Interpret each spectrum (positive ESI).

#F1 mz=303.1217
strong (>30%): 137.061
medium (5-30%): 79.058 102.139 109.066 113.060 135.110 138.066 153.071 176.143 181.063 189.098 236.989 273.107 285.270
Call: Ion formula probably C17H19O5+. Much of the strong signal is not assigned to this ion. Elutes at 129 s.

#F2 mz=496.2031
strong (>30%): 185.081 [C9H13O4+] 209.080 [C11H13O4+] 227.092 [C11H15O5+] 317.121 [C14H21O8+]
medium (5-30%): 133.053 153.053 [C8H9O3+] 186.084 210.083 241.111 270.070 281.104 311.115 318.125 347.133 [C15H23O9+]
Call: [M+NH4]+ of C20H30O13; probably Kelampayoside A, COc1cc(OC2OC(COC3OCC(O)(CO)C3O)C(O)C(O)C2O)cc(OC)c1OC or a near isomer. Estimated probability 0.81. Elutes at 133 s.
Candidates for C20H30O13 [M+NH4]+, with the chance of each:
0.27 Kelampayoside A, COc1cc(OC2OC(COC3OCC(O)(CO)C3O)C(O)C(O)C2O)cc(OC)c1OC
0.07 COc1cc(OC2OC(COC3OCC(O)C(O)C3O)C(O)C(O)C2O)cc(OC)c1OC
0.66 none of these

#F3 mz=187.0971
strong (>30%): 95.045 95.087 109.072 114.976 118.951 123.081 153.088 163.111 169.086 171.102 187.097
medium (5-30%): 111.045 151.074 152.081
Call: Ion C9H15O4+, likely [M+H]+ of C9H14O4; structure open. Elutes at 150 s.

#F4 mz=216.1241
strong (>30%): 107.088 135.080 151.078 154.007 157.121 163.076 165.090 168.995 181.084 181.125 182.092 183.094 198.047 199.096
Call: Ion formula probably C10H18NO4+. Elutes at 142 s.

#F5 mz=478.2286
strong (>30%): 107.048 [C7H7O+] 115.039 [C5H7O3+] 133.051 [C5H9O4+] 137.059 [C8H9O2+] 149.096 [C10H13O+] 209.116 [C12H17O3+] 245.120 257.116 [C16H17O3+] 295.100 [C11H19O9+] 311.150 [C16H23O6+] 478.231 [precursor]
medium (5-30%): 97.031 265.093 [C10H17O8+] 297.106
Call: Ion formula probably C21H36NO11+. Estimated probability 0.81. Elutes at 158 s.

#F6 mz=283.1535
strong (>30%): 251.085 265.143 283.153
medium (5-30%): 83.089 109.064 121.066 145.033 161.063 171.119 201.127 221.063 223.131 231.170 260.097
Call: Ion formula probably C15H23O5+. Elutes at 156 s.

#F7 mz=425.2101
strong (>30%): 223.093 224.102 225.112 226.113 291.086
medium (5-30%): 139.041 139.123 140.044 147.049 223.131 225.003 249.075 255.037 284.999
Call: Fragments with one fitting formula: 140.044 C5H6N3O2+, 139.123 C8H15N2+. Formula: undetermined. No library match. Elutes at 127 s.

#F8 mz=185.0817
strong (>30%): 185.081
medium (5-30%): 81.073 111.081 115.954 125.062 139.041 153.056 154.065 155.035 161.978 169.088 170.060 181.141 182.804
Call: Ion formula probably C9H13O4+. This scan alone may not settle the call. Much of the strong signal is not assigned to this ion. Elutes at 136 s.

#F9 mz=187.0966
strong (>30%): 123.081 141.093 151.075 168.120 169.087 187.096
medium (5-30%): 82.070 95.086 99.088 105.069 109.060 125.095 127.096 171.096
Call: Ion C9H15O4+, likely [M+H]+ of C9H14O4; structure open. Elutes at 149 s.

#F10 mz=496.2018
strong (>30%): 170.060 [C11H8NO+] 185.080 [C9H13O4+]
medium (5-30%): 85.034 153.064 154.064 [C11H8N+] 186.089 191.077 195.108 223.095 [C12H15O4+] 237.117 239.013 297.130 318.129 333.229 [C17H33O6+]
Call: Ion formula C20H34NO13+; adduct and structure open. This scan alone may not settle the call. Estimated probability 0.96. Elutes at 129 s.

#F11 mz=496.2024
strong (>30%): 185.081 [C9H13O4+] 209.080 [C11H13O4+] 347.135 [C15H23O9+]
medium (5-30%): 133.053 153.055 [C8H9O3+] 153.078 186.083 227.089 228.093 281.103 283.142 317.122 [C14H21O8+] 333.131 [C18H21O6+] 359.241
Call: [M+NH4]+ of C20H30O13; probably Kelampayoside A, COc1cc(OC2OC(COC3OCC(O)(CO)C3O)C(O)C(O)C2O)cc(OC)c1OC or a near isomer. Estimated probability 0.81. Elutes at 131 s.
Candidates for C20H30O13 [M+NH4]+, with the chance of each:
0.15 Kelampayoside A, COc1cc(OC2OC(COC3OCC(O)(CO)C3O)C(O)C(O)C2O)cc(OC)c1OC
0.12 COc1cc(OC2OC(COC3OCC(O)C(O)C3O)C(O)C(O)C2O)cc(OC)c1OC
0.73 none of these

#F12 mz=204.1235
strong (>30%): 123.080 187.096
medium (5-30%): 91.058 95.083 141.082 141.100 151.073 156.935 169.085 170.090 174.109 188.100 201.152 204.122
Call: Ion formula C9H18NO4+; adduct and structure open. This scan alone may not settle the call. Elutes at 150 s.

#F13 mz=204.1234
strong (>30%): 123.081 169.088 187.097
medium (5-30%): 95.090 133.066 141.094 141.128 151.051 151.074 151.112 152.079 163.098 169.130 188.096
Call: Ion formula C9H18NO4+; adduct and structure open. This scan alone may not settle the call. Elutes at 152 s.

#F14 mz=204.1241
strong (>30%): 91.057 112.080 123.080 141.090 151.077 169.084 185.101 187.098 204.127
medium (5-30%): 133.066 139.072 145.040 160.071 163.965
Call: Ion formula probably C9H18NO4+. Elutes at 143 s.

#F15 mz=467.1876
strong (>30%): 467.188 [precursor]
medium (5-30%): 123.043 177.052 [C8H10NaO3+] 252.125 265.139 [C13H22NaO4+] 281.143 283.116 287.126 [C15H20NaO4+] 301.157 313.089 314.135 339.108 [C16H19O8+] 350.102 382.023
Call: [M+Na]+ of C21H32O10; a weak lead is dihydrophaseic acid 4-O-glucoside, CC(C=CC1(O)C2(C)COC1(C)CC(OC1OC(CO)C(O)C(O)C1O)C2)=CC(=O)O or something close to it. This ion alone may not settle the call. Estimated probability 0.69. Elutes at 155 s.

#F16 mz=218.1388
strong (>30%): 183.101 [C10H15O3+]
medium (5-30%): 97.995 101.061 [C5H9O2+] 109.099 113.137 123.079 [C8H11O+] 125.063 156.111 158.087 165.093 177.113 [C8H17O4+] 184.106 194.975 201.114
Call: Ion C10H20NO4+, likely [M+NH4]+ of C10H16O4; structure open. This scan alone may not settle the call. Estimated probability 0.92. Elutes at 124 s.
Candidates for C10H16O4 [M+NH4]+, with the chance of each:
0.06 6,9-dioxo-decanoic acid, CC(=O)CCC(=O)CCCCC(=O)O
0.04 2-[1-(carboxymethyl)cyclohexyl]acetic acid, O=C(O)CC1(CC(=O)O)CCCCC1
0.03 CC12CCC3(C)C(C)(OOC3(C)O1)O2
0.87 none of these

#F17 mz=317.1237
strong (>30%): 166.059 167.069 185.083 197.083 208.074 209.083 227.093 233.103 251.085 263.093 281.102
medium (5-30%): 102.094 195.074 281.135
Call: Ion formula probably C14H21O8+. Much of the strong signal is not assigned to this ion. Elutes at 138 s.

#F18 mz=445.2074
strong (>30%): 265.145 [C15H21O4+] 266.147
medium (5-30%): 85.027 [C4H5O2+] 111.043 [C6H7O2+] 147.079 [C10H11O+] 158.105 175.076 [C11H11O2+] 177.131 187.113 [C13H15O+] 193.087 [C11H13O3+] 197.819 217.121 [C14H17O2+] 247.132 [C15H19O3+] 267.148
Call: [M+H]+ of C21H32O10; a weak lead is dihydrophaseic acid 4-O-glucoside, CC(C=CC1(O)C2(C)COC1(C)CC(OC1OC(CO)C(O)C(O)C1O)C2)=CC(=O)O or something close to it. Estimated probability 0.67. Elutes at 156 s.
Candidates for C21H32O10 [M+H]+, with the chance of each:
0.67 dihydrophaseic acid 4-O-glucoside, CC(C=CC1(O)C2(C)COC1(C)CC(OC1OC(CO)C(O)C(O)C1O)C2)=CC(=O)O
0.09 CC1C2(OC3OC(CO)C(O)C(O)C3O)CC34CC(=O)OC3(CC(O)C4C)C1(C)CO2
0.24 none of these

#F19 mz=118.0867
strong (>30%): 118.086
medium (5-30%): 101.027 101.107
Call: Ion formula probably C5H12NO2+. This scan alone may not settle the call. Elutes at 123 s.

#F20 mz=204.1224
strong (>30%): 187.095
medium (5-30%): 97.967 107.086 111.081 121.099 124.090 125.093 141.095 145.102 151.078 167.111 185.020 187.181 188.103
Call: Ion formula probably C9H18NO4+. Elutes at 139 s.

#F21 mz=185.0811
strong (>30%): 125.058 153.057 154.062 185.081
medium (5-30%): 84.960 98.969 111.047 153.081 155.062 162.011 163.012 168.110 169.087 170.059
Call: Ion C9H13O4+, likely [M+H]+ of C9H12O4; structure open. Much of the strong signal is not assigned to this ion. Elutes at 140 s.

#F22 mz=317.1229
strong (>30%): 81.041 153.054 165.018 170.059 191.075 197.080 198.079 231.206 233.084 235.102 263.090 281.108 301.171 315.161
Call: Ion formula probably C14H21O8+. This scan alone may not settle the call. Much of the strong signal is not assigned to this ion. Elutes at 134 s.

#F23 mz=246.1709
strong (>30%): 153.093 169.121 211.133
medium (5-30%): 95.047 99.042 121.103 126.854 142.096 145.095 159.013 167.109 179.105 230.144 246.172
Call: Ion formula probably C12H24NO4+. Much of the strong signal is not assigned to this ion. Elutes at 145 s.

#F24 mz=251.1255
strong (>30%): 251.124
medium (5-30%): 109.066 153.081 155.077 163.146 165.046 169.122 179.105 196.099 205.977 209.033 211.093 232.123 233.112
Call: Ion formula probably C12H20NaO4+. This ion alone may not settle the call. Elutes at 140 s.

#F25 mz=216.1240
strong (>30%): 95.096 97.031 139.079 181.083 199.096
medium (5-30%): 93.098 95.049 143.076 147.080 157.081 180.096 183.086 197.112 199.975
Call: Ion formula probably C10H18NO4+. This scan alone may not settle the call. Much of the strong signal is not assigned to this ion. Elutes at 139 s.

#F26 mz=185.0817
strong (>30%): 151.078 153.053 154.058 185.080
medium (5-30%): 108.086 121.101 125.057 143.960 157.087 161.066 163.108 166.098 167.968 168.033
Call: Ion formula probably C9H13O4+. Much of the strong signal is not assigned to this ion. Elutes at 142 s.

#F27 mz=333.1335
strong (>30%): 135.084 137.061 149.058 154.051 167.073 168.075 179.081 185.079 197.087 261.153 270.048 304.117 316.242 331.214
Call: Ion formula probably C18H21O6+. This scan alone may not settle the call. Much of the strong signal is not assigned to this ion. Elutes at 138 s.

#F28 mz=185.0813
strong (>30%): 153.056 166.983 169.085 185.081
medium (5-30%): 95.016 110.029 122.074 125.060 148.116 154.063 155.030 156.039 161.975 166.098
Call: Ion formula probably C9H13O4+. May be an in-source fragment. Elutes at 135 s.

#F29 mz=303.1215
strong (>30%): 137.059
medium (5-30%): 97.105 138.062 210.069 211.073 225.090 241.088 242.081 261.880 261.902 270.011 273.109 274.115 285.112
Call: Ion formula probably C17H19O5+. This scan alone may not settle the call. Elutes at 131 s.

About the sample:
Mass spectrometer: maXis
Study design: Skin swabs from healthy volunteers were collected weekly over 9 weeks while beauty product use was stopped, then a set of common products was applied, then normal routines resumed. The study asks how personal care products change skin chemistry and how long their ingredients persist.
Sample metadata: method: C18 positive ESI, maXis Q-TOF; run type: blank
Data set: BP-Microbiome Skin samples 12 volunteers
